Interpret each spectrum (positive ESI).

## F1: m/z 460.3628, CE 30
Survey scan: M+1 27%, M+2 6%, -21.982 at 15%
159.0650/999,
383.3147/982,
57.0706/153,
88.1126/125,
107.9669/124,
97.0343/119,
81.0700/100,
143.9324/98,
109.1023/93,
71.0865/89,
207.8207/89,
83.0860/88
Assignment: Tentative composition C25H50NO6+. RT = 21.1 min

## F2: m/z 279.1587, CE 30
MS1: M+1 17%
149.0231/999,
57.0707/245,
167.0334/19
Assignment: Fragments: 149.0231 C8H5O3+, 57.0707 C4H9+. C16H23O4+; most likely C16H22O4 as [M+H]+. No structure assigned. Class: Benzene and substituted derivatives. RT = 21.2 min.
Possible structures for C16H22O4 [M+H]+ (probability): Dibutyl phthalate, CCCCOC(=O)c1ccccc1C(=O)OCCCC (0.30); Diisobutyl phthalate, CC(C)COC(=O)c1ccccc1C(=O)OCC(C)C (0.11); other (0.59)

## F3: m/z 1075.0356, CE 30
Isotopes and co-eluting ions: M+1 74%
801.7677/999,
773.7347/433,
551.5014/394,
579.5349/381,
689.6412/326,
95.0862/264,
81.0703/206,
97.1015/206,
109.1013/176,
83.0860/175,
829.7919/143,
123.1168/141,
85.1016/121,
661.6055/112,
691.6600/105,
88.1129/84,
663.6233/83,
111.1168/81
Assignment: Assigned ions: 95.0862 C7H11+, 81.0703 C6H9+. Ion formula C69H136NO6+; adduct and structure open. RT = 21.2 min

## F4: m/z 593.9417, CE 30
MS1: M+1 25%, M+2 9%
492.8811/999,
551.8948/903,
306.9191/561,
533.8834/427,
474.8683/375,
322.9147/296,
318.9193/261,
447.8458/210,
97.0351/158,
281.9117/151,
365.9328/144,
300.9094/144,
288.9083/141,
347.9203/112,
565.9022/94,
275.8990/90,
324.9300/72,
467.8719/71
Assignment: Likely inorganic or metal-containing ion. RT = 21.2 min

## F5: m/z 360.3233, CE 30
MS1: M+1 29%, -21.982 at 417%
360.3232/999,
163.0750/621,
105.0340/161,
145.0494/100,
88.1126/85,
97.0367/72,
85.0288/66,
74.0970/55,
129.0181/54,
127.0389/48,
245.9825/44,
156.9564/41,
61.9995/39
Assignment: Ion formula C22H43NNaO+; adduct and structure open. Another ion of the same compound would help confirm this. RT = 21.2 min

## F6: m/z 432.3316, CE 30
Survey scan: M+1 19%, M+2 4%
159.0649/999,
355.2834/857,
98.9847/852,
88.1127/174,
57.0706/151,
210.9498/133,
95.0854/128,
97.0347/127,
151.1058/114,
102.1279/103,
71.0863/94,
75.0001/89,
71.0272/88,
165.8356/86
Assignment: Fragments: 159.0649 C7H11O4+, 95.0854 C7H11+, 71.0863 C5H11+, 57.0706 C4H9+. Tentative composition C23H46NO6+. RT = 21.2 min

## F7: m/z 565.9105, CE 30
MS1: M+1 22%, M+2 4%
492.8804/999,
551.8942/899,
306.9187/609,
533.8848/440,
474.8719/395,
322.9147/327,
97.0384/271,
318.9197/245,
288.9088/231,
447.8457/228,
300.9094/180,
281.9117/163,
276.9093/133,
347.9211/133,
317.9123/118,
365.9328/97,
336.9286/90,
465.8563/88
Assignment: Likely inorganic or metal-containing ion. RT = 21.2 min

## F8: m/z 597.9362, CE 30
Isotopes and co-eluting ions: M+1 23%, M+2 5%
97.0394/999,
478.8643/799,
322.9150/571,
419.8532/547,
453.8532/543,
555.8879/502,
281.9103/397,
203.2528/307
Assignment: Likely inorganic or metal-containing ion. RT = 21.2 min

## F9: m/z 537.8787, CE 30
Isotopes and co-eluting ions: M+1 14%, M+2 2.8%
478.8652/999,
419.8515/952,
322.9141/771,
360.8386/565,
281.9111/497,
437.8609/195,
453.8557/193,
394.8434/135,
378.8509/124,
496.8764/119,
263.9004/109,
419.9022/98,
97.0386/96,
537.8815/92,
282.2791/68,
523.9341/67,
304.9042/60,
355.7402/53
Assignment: Likely inorganic or metal-containing ion. RT = 21.2 min

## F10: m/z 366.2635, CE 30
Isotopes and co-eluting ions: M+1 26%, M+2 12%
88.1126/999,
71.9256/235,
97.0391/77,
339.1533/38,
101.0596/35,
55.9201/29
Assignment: Tentative composition C21H36NO4+. RT = 21.2 min

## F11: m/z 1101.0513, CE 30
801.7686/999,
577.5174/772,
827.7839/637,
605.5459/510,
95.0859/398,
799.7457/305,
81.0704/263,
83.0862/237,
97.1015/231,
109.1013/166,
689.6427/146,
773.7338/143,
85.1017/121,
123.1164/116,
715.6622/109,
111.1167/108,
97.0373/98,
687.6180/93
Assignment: Assigned ions: 95.0859 C7H11+, 83.0862 C6H11+, 81.0704 C6H9+. Ion formula C71H138NO6+; adduct and structure open. RT = 21.2 min

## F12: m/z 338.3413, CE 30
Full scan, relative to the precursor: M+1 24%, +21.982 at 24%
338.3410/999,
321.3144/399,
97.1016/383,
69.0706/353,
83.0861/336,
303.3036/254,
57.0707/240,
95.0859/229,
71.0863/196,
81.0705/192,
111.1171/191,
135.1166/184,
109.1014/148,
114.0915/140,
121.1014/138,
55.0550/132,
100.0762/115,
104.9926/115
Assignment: Fragment formulas: 97.1016 C7H13+, 69.0706 C5H9+. Ion formula C22H44NO+; adduct and structure open. Class: Fatty Acyls. RT = 21.2 min

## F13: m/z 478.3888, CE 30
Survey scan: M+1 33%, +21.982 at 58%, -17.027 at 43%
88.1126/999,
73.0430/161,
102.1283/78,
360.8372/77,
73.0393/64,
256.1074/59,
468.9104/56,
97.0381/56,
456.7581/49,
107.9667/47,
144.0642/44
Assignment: Tentative formulas, best first: C29H52NO4+, score 0.70. The first would be C29H51NO4 as [M+H]+. If C29H52NO4+: fragments: 102.1283 C6H16N+, 88.1126 C5H14N+. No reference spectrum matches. RT = 21.3 min

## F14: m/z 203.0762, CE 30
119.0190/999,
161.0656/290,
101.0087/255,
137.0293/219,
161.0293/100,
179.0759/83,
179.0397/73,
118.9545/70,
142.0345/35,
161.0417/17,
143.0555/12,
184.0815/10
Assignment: Probably not a sample metabolite as such: magnesium adduct ion, MgC7H15O5+. The spectrum may be mixed. RT = 21.3 min

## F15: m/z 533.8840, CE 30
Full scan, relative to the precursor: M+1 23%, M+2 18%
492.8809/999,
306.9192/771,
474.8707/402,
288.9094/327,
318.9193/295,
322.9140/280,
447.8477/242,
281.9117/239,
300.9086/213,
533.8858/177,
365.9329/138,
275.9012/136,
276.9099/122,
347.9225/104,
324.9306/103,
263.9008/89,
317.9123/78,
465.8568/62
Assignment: Likely inorganic or metal-containing ion. RT = 21.3 min

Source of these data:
Sample origin: Mus musculus
Instrument: Thermo Q Exactive Plus Orbitrap
Strain: N2A Piezo1 knockout cell line
Method: positive ionization, reversed phase lipidomics
Time: 48 hours after transfection
Material: Neuro2A cells
This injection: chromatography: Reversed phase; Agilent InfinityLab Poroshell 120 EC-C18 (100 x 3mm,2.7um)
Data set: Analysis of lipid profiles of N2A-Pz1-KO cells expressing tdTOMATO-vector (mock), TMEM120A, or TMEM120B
